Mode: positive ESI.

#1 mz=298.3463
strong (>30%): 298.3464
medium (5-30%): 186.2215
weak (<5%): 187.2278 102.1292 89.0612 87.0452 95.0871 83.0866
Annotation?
Formula candidates: C20H44N+ (score 0.49, explains 33%). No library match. Eluted at 6.7 min.

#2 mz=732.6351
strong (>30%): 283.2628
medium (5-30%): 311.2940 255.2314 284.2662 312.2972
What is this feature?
Best ion formula, uncertain: C42H86NO8+. Eluted at 6.8 min.
Annotated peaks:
255.2314 = C16H31O2+
283.2628 = C18H35O2+
311.2940 = C20H39O2+
Structure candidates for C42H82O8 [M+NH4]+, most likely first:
0.30 CCCCCCCCCCCCCCCC(=O)OCCOCCOCCOCCOCCOC(=O)CCCCCCCCCCCCCCC
0.03 CCCCCCCCCCCCCCCCCC(=O)OCCOCCOCCOCCOCCOC(=O)CCCCCCCCCCCCC (in silico)
0.67 none of these

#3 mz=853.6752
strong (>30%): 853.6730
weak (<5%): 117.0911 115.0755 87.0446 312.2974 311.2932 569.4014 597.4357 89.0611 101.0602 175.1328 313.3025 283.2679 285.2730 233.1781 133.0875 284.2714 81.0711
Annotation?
Tentatively CCCCCCCCCCCCCCCCCC(=O)OCCOCCOCCOCCOCCOCCOCCOC(=O)CCCCCCCCCCCCCCC or a related isomer (C48H94O10, [M+Na]+). Class: Glycerolipids. A better scan would help confirm this. Eluted at 6.7 min.
Annotated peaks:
87.0446 = C4H7O2+
101.0602 = C5H9O2+
115.0755 = C6H11O2+
117.0911 = C6H13O2+
175.1328 = C9H19O3+
569.4014 = C30H58NaO8+
597.4357 = C32H62NaO8+
853.6730 = precursor
Structure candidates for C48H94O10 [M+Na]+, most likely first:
0.58 CCCCCCCCCCCCCCCCCC(=O)OCCOCCOCCOCCOCCOCCOCCOC(=O)CCCCCCCCCCCCCCC
0.42 none of these

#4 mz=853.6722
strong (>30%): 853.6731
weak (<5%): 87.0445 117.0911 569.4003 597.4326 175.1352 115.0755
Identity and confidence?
Tentatively CCCCCCCCCCCCCCCCCC(=O)OCCOCCOCCOCCOCCOCCOCCOC(=O)CCCCCCCCCCCCCCC or a related isomer (C48H94O10, [M+Na]+). Class: Glycerolipids. Eluted at 6.9 min.
Annotated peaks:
87.0445 = C4H7O2+
115.0755 = C6H11O2+
117.0911 = C6H13O2+
569.4003 = C30H58NaO8+
597.4326 = C32H62NaO8+
853.6731 = precursor
Structure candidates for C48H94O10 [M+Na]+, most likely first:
0.63 CCCCCCCCCCCCCCCCCC(=O)OCCOCCOCCOCCOCCOCCOCCOC(=O)CCCCCCCCCCCCCCC
0.37 none of these

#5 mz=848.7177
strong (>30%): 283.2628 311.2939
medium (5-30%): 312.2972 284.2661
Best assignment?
Likely CCCCCCCCCCCCCCCCCC(=O)OCCOCCOCCOCCOCCOCCOCCOC(=O)CCCCCCCCCCCCCCC or a close isomer (C48H94O10, [M+NH4]+). Class: Glycerolipids. Eluted at 6.7 min.
Annotated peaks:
283.2628 = C18H35O2+
311.2939 = C20H39O2+
Structure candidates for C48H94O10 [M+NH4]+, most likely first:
0.75 CCCCCCCCCCCCCCCCCC(=O)OCCOCCOCCOCCOCCOCCOCCOC(=O)CCCCCCCCCCCCCCC
0.25 none of these

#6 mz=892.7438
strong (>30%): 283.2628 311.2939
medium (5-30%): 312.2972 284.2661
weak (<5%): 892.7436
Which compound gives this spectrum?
Likely CCCCCCCCCCCCCCCCCC(=O)OCCOCCOCCOCCOCCOCCOCCOCCOC(=O)CCCCCCCCCCCCCCC or a close isomer (C50H98O11, [M+NH4]+). Class: Glycerolipids. Eluted at 6.7 min.
Annotated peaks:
283.2628 = C18H35O2+
311.2939 = C20H39O2+
892.7436 = precursor
Structure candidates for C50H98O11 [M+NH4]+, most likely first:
0.75 CCCCCCCCCCCCCCCCCC(=O)OCCOCCOCCOCCOCCOCCOCCOCCOC(=O)CCCCCCCCCCCCCCC
0.25 none of these

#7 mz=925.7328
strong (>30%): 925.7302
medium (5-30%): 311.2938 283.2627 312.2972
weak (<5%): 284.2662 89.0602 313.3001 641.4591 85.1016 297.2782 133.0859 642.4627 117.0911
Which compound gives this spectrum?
Low-mass fragments fit 89.0602 C4H9O2+, 85.1016 C6H13+. No formula scored well. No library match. Eluted at 6.7 min.

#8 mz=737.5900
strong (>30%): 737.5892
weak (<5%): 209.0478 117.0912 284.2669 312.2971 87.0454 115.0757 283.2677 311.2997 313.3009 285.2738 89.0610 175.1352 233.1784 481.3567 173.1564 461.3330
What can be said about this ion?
Low-mass fragments fit 117.0912 C6H13O2+, 115.0757 C6H11O2+. No formula scored well. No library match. Eluted at 6.6 min.

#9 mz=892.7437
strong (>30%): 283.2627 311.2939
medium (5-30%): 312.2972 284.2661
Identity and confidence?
Likely CCCCCCCCCCCCCCCCCC(=O)OCCOCCOCCOCCOCCOCCOCCOCCOC(=O)CCCCCCCCCCCCCCC or a close isomer (C50H98O11, [M+NH4]+). Class: Glycerolipids. Eluted at 6.6 min.
Annotated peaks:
283.2627 = C18H35O2+
311.2939 = C20H39O2+
Structure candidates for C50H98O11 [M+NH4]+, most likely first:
0.75 CCCCCCCCCCCCCCCCCC(=O)OCCOCCOCCOCCOCCOCCOCCOCCOC(=O)CCCCCCCCCCCCCCC
0.25 none of these

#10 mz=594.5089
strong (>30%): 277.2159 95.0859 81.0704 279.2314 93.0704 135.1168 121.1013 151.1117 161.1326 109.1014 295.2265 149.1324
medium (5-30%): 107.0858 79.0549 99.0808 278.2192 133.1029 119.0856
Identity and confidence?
Likely formula C36H64O5 ([M+NH4]+, ion C36H68NO5+). Eluted at 6.7 min.
Annotated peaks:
79.0549 = C6H7+
81.0704 = C6H9+
93.0704 = C7H9+
95.0859 = C7H11+
99.0808 = C6H11O+
107.0858 = C8H11+
109.1014 = C8H13+
119.0856 = C9H11+
121.1013 = C9H13+
135.1168 = C10H15+
149.1324 = C11H17+
151.1117 = C10H15O+
161.1326 = C12H17+
277.2159 = C18H29O2+
279.2314 = C18H31O2+
295.2265 = C18H31O3+

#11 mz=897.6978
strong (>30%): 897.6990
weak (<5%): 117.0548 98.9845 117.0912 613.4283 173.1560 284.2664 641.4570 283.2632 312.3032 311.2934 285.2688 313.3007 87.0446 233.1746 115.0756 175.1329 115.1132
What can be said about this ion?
Tentatively CCCCCCCCCCCCCCCCCC(=O)OCCOCCOCCOCCOCCOCCOCCOCCOC(=O)CCCCCCCCCCCCCCC or a related isomer (C50H98O11, [M+Na]+). Class: Glycerolipids. This ion alone may not settle the call. Eluted at 6.7 min.
Annotated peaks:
87.0446 = C4H7O2+
115.0756 = C6H11O2+
117.0548 = C5H9O3+
117.0912 = C6H13O2+
175.1329 = C9H19O3+
233.1746 = C12H25O4+
283.2632 = C18H35O2+
311.2934 = C20H39O2+
613.4283 = C32H62NaO9+
897.6990 = precursor

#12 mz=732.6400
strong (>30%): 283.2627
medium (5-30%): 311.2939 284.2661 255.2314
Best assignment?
Formula candidates: C46H87NO3P+ (score 0.23, explains 71%); C48H82N3O2+ (score 0.12, explains 71%). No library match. Eluted at 6.6 min.

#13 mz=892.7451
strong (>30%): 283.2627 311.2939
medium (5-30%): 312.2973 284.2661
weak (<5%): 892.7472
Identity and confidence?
Likely CCCCCCCCCCCCCCCCCC(=O)OCCOCCOCCOCCOCCOCCOCCOCCOC(=O)CCCCCCCCCCCCCCC or a close isomer (C50H98O11, [M+NH4]+). Class: Glycerolipids. Eluted at 6.8 min.
Annotated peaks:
283.2627 = C18H35O2+
311.2939 = C20H39O2+
892.7472 = precursor
Structure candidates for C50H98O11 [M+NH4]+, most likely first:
0.75 CCCCCCCCCCCCCCCCCC(=O)OCCOCCOCCOCCOCCOCCOCCOCCOC(=O)CCCCCCCCCCCCCCC
0.25 none of these

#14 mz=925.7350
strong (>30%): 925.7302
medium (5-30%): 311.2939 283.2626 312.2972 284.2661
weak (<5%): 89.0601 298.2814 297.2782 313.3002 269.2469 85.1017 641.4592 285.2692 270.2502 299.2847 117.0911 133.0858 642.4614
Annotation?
Low-mass fragments fit 117.0911 C6H13O2+, 89.0601 C4H9O2+, 85.1017 C6H13+. Often a marker: 89.0601 (polyethylene glycol unit); isomers are possible. No formula scored well. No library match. Eluted at 6.8 min.

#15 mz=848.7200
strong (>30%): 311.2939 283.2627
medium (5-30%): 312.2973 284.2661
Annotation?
Likely CCCCCCCCCCCCCCCCCC(=O)OCCOCCOCCOCCOCCOCCOCCOC(=O)CCCCCCCCCCCCCCC or a close isomer (C48H94O10, [M+NH4]+). Class: Glycerolipids. Eluted at 6.6 min.
Annotated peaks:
283.2627 = C18H35O2+
311.2939 = C20H39O2+
Structure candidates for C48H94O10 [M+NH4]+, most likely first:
0.75 CCCCCCCCCCCCCCCCCC(=O)OCCOCCOCCOCCOCCOCCOCCOC(=O)CCCCCCCCCCCCCCC
0.25 none of these

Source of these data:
Sample origin: Homo sapiens
Mass spectrometer: Q Exactive
Preparation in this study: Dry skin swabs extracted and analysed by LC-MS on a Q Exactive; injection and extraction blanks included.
Material: skin swab, left hip (dry swab)
Time: 18 days since placement
Clinical group: post rupture
Data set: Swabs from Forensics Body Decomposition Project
Tags: Corpse, Swab, Decomposition
